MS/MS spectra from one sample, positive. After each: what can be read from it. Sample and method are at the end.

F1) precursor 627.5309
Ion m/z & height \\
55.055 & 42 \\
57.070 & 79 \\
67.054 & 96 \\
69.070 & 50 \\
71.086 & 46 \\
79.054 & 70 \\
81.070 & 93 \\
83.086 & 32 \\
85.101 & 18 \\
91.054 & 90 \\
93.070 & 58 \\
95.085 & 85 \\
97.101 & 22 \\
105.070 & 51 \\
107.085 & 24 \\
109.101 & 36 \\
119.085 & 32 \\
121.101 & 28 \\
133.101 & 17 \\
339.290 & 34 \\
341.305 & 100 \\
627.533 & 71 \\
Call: Ion formula probably C41H71O4+. Elutes at 5.7 min.
Peaks:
55.055 C4H7+
57.070 C4H9+
67.054 C5H7+
69.070 C5H9+
71.086 C5H11+
79.054 C6H7+
81.070 C6H9+
83.086 C6H11+
85.101 C6H13+
91.054 C7H7+
93.070 C7H9+
95.085 C7H11+
97.101 C7H13+
105.070 C8H9+
107.085 C8H11+
109.101 C8H13+
119.085 C9H11+
121.101 C9H13+
133.101 C10H13+
339.290 C21H39O3+
341.305 C21H41O3+
627.533 precursor

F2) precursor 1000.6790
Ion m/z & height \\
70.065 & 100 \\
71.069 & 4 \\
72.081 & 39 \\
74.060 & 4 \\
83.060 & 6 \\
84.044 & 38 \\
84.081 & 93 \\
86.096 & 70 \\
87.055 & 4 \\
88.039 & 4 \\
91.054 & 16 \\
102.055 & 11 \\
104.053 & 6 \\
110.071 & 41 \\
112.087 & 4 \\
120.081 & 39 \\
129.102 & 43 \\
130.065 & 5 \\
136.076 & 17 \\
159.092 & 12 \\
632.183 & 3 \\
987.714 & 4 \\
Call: Fragments with one fitting formula: 159.092 C10H11N2+, 136.076 C8H10NO+, 130.065 C9H8N+, 129.102 C6H13N2O+, 120.081 C8H10N+, 110.071 C5H8N3+, 102.055 C4H8NO2+, 91.054 C7H7+, 86.096 C5H12N+, 84.081 C5H10N+, 84.044 C4H6NO+, 83.060 C4H7N2+, 72.081 C4H10N+, 70.065 C4H8N+. Often a marker: 136.076 (tyrosine immonium), 120.081 (phenylalanine immonium), 110.071 (histidine immonium); isomers are possible. Elutes at 5.8 min.

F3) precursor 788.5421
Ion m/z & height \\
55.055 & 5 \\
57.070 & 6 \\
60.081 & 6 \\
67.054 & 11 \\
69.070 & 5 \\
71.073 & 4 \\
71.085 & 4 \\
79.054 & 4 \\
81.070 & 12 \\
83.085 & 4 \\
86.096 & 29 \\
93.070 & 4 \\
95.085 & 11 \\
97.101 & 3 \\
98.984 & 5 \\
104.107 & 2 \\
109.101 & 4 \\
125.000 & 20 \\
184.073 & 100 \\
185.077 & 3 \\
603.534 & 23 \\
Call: Probably PS 36:2, C42H78NO10P, as [M+H]+. Elutes at 5.7 min.
Peaks:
55.055 C4H7+
57.070 C4H9+
60.081 C3H10N+
67.054 C5H7+
69.070 C5H9+
71.085 C5H11+
81.070 C6H9+
86.096 C5H12N+
95.085 C7H11+
98.984 H4O4P+
125.000 C2H6O4P+
184.073 C5H15NO4P+
603.534 C39H71O4+

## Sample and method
MS platform: Q Exactive
Study design: Mouse oesophagus tissue extracts from a Chagas disease model, comparing infected and uninfected animals collected at 12 and 89 days.
Method: Q Exactive, positive mode, ddMS2
Run type: blank
Dataset: Mice GIMap Oesophagus Positive
